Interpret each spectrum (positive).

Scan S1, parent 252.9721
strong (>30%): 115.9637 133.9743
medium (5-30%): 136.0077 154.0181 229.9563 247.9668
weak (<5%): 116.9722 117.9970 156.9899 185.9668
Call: Likely inorganic or metal-containing ion. (p = 0.80). Retention 1566 s.

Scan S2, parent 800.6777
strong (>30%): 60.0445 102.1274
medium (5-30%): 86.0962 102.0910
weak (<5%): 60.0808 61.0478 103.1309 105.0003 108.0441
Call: Fragments with one fitting formula: 102.1274 C6H16N+, 102.0910 C5H12NO+, 86.0962 C5H12N+, 60.0445 C2H6NO+. No confident formula. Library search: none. Retention 1567 s.

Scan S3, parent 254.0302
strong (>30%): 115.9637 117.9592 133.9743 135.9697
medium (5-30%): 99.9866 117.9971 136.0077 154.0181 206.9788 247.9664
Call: Likely inorganic or metal-containing ion. (p = 0.80). Retention 1570 s.

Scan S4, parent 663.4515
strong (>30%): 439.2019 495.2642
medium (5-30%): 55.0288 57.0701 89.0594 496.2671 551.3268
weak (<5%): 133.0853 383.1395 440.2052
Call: [M+H]+ of C42H63O4P, probably Tris(2,4-di-tert-butylphenyl)phosphate, CC(C)(C)c1ccc(OP(=O)(Oc2ccc(C(C)(C)C)cc2C(C)(C)C)Oc2ccc(C(C)(C)C)cc2C(C)(C)C)c(C(C)(C)C)c1. Class: Organic phosphoric acids and derivatives. (p = 0.81). Retention 1575 s.
Structure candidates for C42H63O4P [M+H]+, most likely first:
Tris(2,4-di-tert-butylphenyl)phosphate, CC(C)(C)c1ccc(OP(=O)(Oc2ccc(C(C)(C)C)cc2C(C)(C)C)Oc2ccc(C(C)(C)C)cc2C(C)(C)C)c(C(C)(C)C)c1 81%
none of these 19%
Fragment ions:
57.0701 C4H9+ from *C(C)(C)C
383.1395 C22H24O4P+
439.2019 C26H32O4P+
495.2642 C30H40O4P+ loss of C12H24
551.3268 C34H48O4P+ loss of C8H16

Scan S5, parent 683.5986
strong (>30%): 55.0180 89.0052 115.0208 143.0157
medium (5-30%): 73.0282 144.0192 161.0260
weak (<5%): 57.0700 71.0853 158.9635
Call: Fragments with one fitting formula: 73.0282 C3H5O2+, 55.0180 C3H3O+. Ranked ion formulas (unconfirmed): C42H83O4S+, score 0.13. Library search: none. Retention 1598 s.

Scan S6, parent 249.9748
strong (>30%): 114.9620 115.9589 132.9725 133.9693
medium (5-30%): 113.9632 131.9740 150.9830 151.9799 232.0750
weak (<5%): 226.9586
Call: Likely inorganic or metal-containing ion. (p = 0.80). Retention 1602 s.

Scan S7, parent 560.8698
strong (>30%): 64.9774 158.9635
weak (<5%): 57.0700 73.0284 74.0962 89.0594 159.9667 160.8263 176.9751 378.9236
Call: Likely inorganic or metal-containing ion. (p = 0.80). Retention 1605 s.

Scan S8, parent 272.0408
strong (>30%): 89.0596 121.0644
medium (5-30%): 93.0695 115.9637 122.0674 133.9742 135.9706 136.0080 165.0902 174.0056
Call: Fragments with one fitting formula: 121.0644 C8H9O+, 93.0695 C7H9+. No confident formula. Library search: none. Retention 1605 s.

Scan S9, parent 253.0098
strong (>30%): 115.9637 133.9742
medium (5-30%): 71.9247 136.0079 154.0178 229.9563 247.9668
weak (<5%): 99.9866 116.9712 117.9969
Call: Likely inorganic or metal-containing ion. (p = 0.80). Retention 1612 s.

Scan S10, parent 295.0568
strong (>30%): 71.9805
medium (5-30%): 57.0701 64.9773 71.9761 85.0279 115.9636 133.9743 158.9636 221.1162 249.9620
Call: Likely inorganic or metal-containing ion. (p = 0.65). Retention 1613 s.

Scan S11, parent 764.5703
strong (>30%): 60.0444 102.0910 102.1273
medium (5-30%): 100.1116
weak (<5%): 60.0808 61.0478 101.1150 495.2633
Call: Fragments with one fitting formula: 102.1273 C6H16N+, 102.0910 C5H12NO+, 100.1116 C6H14N+, 60.0444 C2H6NO+. No confident formula. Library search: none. Retention 1614 s.

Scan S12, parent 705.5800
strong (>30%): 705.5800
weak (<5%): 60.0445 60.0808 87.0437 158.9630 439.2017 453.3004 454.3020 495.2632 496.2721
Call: Fragments with one fitting formula: 87.0437 C4H7O2+, 60.0808 C3H10N+, 60.0445 C2H6NO+. No confident formula. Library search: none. Retention 1615 s.

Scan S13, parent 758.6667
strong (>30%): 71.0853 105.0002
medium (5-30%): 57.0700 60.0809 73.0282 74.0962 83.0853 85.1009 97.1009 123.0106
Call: Fragments with one fitting formula: 97.1009 C7H13+, 85.1009 C6H13+, 83.0853 C6H11+, 74.0962 C4H12N+, 73.0282 C3H5O2+, 71.0853 C5H11+, 60.0809 C3H10N+, 57.0700 C4H9+. Ranked ion formulas (unconfirmed): C45H92NO5S+, score 0.41. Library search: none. Retention 1618 s.

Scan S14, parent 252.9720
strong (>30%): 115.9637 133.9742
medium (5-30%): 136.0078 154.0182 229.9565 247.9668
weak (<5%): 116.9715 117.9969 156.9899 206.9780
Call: Likely inorganic or metal-containing ion. (p = 0.80). Retention 1644 s.

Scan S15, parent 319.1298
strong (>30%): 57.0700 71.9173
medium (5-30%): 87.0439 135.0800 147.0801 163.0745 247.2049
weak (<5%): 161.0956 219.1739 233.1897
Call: Fragments with one fitting formula: 135.0800 C9H11O+, 87.0439 C4H7O2+, 57.0700 C4H9+. No confident formula. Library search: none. Retention 1645 s.

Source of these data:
Sample origin: Staphylococcus aureus
MS platform: Q Exactive Plus
Extract: trypsin digest in MeOH/H2O 1:1
Material: purified lipoprotein Lpl1 tryptic digest
Strain: SA113
Project: Staphylococcus aureus lipopeptides
Repository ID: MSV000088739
